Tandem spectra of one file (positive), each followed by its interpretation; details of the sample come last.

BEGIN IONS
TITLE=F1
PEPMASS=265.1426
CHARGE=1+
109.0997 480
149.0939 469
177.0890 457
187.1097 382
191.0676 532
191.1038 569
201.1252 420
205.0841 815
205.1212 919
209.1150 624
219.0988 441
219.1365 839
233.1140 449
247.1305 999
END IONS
Neutral losses: H2O to 247.1305, CH2O2 to 219.1365, C2H4O2 to 205.1212, CH2O2 + H2O to 201.1252. Candidate ion formulas, none certain: C15H21O4+, score 0.60. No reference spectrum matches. tR 15.1 min.

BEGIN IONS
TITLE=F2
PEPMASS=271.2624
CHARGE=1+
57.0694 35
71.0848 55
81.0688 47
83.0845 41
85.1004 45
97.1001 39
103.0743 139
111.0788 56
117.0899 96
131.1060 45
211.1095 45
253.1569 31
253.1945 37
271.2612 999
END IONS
Ion C17H35O2+, likely [M+H]+ of C17H34O2; structure open. Class: Fatty Acyls. (p = 0.77). tR 15.2 min.
Ranked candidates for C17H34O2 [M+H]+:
7% Methyl hexadecanoate, CCCCCCCCCCCCCCCC(=O)OC
5% Ethyl pentadecanoate, CCCCCCCCCCCCCCC(=O)OCC
4% 8,14-dimethylpentadecanoic acid, CC(C)CCCCCC(C)CCCCCCC(=O)O
84% other

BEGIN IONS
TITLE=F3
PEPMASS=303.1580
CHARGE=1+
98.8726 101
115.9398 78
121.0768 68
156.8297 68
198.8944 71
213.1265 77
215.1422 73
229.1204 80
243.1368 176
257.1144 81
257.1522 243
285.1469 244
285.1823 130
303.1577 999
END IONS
Neutral losses: H2O to 285.1469, CH2O2 to 257.1522, C2H6O to 257.1144, C2H4O2 to 243.1368. Composition C18H23O4+; not identified further. tR 15.5 min.

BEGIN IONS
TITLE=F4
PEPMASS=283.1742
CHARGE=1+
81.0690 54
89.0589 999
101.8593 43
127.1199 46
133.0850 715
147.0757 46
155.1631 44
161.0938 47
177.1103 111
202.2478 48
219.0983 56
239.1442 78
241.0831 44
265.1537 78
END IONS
Low-mass fragments fit 133.0850 C6H13O3+, 89.0589 C4H9O2+, 81.0690 C6H9+. Candidate ion formulas, none certain: C12H27O7+, score 0.76. Top candidate: [M+H]+ of C12H26O7. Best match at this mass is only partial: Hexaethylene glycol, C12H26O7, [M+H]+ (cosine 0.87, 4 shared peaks). tR 15.7 min.

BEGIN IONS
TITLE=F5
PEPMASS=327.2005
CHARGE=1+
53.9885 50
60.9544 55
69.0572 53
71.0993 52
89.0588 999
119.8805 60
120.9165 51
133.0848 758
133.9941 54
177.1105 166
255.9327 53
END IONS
[M+H]+ of C14H30O8; best candidate, uncertain: heptaethylene glycol, OCCOCCOCCOCCOCCOCCOCCO. Class: Organooxygen compounds. (p = 0.54). tR 15.8 min.
Ranked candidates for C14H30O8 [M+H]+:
54% heptaethylene glycol, OCCOCCOCCOCCOCCOCCOCCO
46% other

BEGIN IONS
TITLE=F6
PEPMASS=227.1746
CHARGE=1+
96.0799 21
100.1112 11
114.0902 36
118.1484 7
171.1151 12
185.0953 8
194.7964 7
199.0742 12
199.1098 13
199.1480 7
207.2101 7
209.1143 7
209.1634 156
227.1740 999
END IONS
Neutral losses: H2O to 209.1634. Composition C12H23N2O2+; not identified further. This scan alone may not settle the call. (p = 0.97). tR 15.8 min.

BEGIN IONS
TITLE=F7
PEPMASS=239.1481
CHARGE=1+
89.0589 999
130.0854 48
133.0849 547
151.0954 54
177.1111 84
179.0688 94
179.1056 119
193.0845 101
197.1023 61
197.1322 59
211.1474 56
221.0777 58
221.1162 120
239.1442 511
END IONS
Low-mass fragments fit 151.0954 C6H15O4+, 133.0849 C6H13O3+, 89.0589 C4H9O2+. Candidate ion formulas, none certain: C10H23O6+, score 0.50. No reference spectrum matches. tR 15.9 min.

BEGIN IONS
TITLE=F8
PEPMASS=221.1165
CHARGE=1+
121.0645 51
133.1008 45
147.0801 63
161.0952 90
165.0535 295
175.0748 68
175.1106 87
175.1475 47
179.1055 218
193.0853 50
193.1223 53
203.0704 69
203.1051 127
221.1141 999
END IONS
Neutral losses: H2O to 203.1051, C2H2O to 179.1055, C4H8 to 165.0535, C2H4O2 to 161.0952. Low-mass fragments fit 133.1008 C10H13+, 121.0645 C8H9O+. Candidate ion formulas, none certain: C13H17O3+, score 0.92. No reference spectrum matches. tR 16.0 min.

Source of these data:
Source given for the study: environmental samples
Instrument: LTQ Orbitrap Elite
Material: seawater or river water, PPL solid-phase extract
Dataset: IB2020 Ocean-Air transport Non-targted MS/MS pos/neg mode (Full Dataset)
